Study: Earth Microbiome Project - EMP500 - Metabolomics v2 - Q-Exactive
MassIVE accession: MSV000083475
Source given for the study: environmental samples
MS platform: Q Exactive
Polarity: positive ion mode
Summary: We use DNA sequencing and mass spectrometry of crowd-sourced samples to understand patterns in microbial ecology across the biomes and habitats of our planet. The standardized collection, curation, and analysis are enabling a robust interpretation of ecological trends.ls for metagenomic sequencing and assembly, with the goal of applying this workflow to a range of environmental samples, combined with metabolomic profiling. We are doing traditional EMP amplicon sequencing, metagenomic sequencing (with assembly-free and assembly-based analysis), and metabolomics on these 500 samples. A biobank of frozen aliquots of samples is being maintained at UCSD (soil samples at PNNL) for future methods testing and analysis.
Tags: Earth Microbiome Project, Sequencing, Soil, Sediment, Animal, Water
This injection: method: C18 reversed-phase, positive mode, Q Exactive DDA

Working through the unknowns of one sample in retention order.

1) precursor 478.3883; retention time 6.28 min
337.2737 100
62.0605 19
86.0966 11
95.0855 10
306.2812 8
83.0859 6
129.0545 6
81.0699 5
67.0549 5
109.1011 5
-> Formula candidates: C29H52NO4+ 0.59. If C29H52NO4+: fragment formulas: 337.2737 C21H37O3+, 129.0545 C6H9O3+, 109.1011 C8H13+, 95.0855 C7H11+, 86.0966 C5H12N+, 83.0859 C6H11+, 81.0699 C6H9+, 67.0549 C5H7+, 62.0605 C2H8NO+.

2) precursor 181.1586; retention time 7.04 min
116.9718 100
181.1585 98 C12H21O+ precursor
163.1477 87 C12H19+ loss of H2O
83.0856 77 C6H11+ loss of C6H10O
107.0854 54 C8H11+ loss of C4H10O
69.0703 46 C5H9+ loss of C7H12O
81.0699 38 C6H9+ loss of C6H12O
121.1011 37 C9H13+ loss of C3H8O
97.1012 36 C7H13+ loss of C5H8O
55.0548 33 C4H7+ loss of C8H14O
-> Composition C12H21O+; not identified further.

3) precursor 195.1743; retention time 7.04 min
136.0474 100
195.1740 81 C13H23O+ precursor
121.1011 58 C9H13+ loss of C4H10O
177.1633 57 C13H21+ loss of H2O
135.0438 49
113.9636 48
95.0857 45 C7H11+ loss of C6H12O
69.0702 41 C5H9+ loss of C8H14O
135.1170 37 C10H15+ loss of C3H8O
83.0856 33 C6H11+ loss of C7H12O
-> Composition C13H23O+; not identified further.

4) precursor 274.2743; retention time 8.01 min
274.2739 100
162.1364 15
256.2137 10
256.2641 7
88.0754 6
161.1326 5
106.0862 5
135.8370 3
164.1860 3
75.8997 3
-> Composition C16H36NO2+; not identified further.
